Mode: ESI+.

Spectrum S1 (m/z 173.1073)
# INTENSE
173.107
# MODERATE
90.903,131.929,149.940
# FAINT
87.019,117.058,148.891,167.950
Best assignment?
Likely inorganic or metal-containing ion. Retention time: 188 s.

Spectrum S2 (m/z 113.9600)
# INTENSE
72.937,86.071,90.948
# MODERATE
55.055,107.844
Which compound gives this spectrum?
Likely inorganic or metal-containing ion. A better scan would help confirm this. Retention time: 170 s.

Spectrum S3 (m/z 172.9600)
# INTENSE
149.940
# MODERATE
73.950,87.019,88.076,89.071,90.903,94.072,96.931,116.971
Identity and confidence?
Likely inorganic or metal-containing ion. Retention time: 193 s.

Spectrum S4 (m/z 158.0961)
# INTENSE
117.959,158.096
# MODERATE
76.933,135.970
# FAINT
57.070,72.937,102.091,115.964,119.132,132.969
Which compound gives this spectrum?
Likely inorganic or metal-containing ion. Retention time: 159 s.

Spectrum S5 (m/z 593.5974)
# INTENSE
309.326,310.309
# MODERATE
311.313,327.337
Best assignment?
Tentatively CCCCCCCCCCCCCCCCCC(=O)NCCNC(=O)CCCCCCCCCCCCCCCCC or a related isomer (C38H76N2O2, [M+H]+). Retention time: 190 s.
Ranked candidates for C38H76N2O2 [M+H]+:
- CCCCCCCCCCCCCCCCCC(=O)NCCNC(=O)CCCCCCCCCCCCCCCCC, p=0.44
- something else, p=0.56
Annotated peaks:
- 327.337 C20H43N2O+
- 310.309 C20H40NO+
- 309.326 C20H41N2+

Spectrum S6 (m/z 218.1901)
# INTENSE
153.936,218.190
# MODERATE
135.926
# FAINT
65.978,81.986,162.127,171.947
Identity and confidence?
Likely inorganic or metal-containing ion. Retention time: 164 s.

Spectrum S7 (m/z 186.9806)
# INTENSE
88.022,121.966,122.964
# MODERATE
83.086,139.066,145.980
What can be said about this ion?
Likely inorganic or metal-containing ion. A better scan would help confirm this. Retention time: 172 s.

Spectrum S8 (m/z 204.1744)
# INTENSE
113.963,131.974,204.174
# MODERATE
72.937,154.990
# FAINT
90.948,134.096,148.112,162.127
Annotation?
Best ion formula, uncertain: C14H22N+. The call may need more than this one scan. Much of the strong signal is not assigned to this ion. Retention time: 162 s.

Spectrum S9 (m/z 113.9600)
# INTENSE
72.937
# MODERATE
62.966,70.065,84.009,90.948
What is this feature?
Likely inorganic or metal-containing ion. Retention time: 192 s.

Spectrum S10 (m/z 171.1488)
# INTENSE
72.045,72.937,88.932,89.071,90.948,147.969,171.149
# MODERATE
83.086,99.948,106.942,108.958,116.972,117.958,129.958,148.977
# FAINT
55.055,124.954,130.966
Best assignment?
The ion is C9H19N2O+. A better scan would help confirm this. Retention time: 180 s.

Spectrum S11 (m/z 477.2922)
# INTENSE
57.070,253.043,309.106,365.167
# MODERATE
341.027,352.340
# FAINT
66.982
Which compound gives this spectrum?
Best ion formula, uncertain: C28H43FO3P+. Retention time: 185 s.
Ranked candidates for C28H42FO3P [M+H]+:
- CC(C)(C)c1ccc(OP(=O)(F)Oc2ccc(C(C)(C)C)cc2C(C)(C)C)c(C(C)(C)C)c1, p=0.35
- something else, p=0.65
Annotated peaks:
- 365.167 C20H27FO3P+
- 309.106 C16H19FO3P+
- 253.043 C12H11FO3P+
- 57.070 C4H9+

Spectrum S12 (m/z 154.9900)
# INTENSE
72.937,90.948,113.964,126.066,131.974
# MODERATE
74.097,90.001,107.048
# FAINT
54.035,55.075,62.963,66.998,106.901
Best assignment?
Likely inorganic or metal-containing ion. Retention time: 189 s.

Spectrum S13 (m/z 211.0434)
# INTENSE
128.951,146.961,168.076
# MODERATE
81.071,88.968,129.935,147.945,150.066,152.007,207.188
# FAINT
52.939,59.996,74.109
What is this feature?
Likely inorganic or metal-containing ion. Retention time: 167 s.

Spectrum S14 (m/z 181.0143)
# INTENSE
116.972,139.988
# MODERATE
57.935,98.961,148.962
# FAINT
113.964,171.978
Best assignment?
Likely inorganic or metal-containing ion. Retention time: 188 s.

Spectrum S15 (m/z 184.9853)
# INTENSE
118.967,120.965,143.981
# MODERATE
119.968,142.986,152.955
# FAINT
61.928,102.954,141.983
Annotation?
Likely inorganic or metal-containing ion. Retention time: 194 s.

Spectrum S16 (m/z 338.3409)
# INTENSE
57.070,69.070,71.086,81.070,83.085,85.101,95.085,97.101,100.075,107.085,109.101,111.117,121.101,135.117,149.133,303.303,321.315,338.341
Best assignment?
Ion C22H44NO+, likely [M+H]+ of C22H43NO; structure open. Retention time: 170 s.
Annotated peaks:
- 338.341 C22H44NO+ (precursor)
- 321.315 C22H41O+
- 149.133 C11H17+
- 135.117 C10H15+
- 121.101 C9H13+
- 111.117 C8H15+
- 109.101 C8H13+
- 107.085 C8H11+
- 100.075 C5H10NO+
- 97.101 C7H13+
- 95.085 C7H11+
- 85.101 C6H13+
- 83.085 C6H11+
- 81.070 C6H9+
- 71.086 C5H11+
- 69.070 C5H9+
- 57.070 C4H9+

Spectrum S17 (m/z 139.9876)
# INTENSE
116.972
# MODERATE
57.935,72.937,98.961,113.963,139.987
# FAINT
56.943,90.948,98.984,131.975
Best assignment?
Probably not a sample metabolite as such: nickel adduct ion, NiC4H6N2+. Retention time: 176 s.

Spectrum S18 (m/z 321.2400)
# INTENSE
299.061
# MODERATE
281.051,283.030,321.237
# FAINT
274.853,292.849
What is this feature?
Likely siloxane background ion. Retention time: 160 s.

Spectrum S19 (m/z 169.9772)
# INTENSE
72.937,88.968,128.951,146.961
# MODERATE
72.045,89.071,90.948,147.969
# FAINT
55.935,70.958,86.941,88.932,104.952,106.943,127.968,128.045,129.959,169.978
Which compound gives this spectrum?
Likely inorganic or metal-containing ion. Retention time: 195 s.

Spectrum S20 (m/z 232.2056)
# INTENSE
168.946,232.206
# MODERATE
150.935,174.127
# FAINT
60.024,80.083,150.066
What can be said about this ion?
Best ion formula, uncertain: C16H26N+. A better scan would help confirm this. Retention time: 161 s.

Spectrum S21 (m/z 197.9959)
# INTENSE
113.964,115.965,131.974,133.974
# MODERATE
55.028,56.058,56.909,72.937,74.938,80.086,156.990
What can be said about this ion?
Likely inorganic or metal-containing ion. Retention time: 200 s.

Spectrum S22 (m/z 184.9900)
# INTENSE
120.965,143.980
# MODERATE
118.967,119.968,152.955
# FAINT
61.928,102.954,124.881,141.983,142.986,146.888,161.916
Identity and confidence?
Likely inorganic or metal-containing ion. Retention time: 183 s.

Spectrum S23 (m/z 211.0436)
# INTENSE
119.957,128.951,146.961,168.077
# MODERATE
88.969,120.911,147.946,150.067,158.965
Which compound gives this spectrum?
Likely inorganic or metal-containing ion. Retention time: 197 s.

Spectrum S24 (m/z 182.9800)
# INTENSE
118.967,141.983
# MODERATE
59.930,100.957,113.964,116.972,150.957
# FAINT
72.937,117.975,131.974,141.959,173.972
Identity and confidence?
Likely inorganic or metal-containing ion. Retention time: 162 s.

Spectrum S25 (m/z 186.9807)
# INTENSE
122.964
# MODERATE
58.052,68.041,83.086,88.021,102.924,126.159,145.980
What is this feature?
Likely inorganic or metal-containing ion. A better scan would help confirm this. Retention time: 204 s.

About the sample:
Acquired on: Q Exactive
Sample: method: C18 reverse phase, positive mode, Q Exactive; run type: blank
Data set: CMI - SEED - Cecum Metabolomics
Tags: rat, cecum, SEED, CMI
Accession: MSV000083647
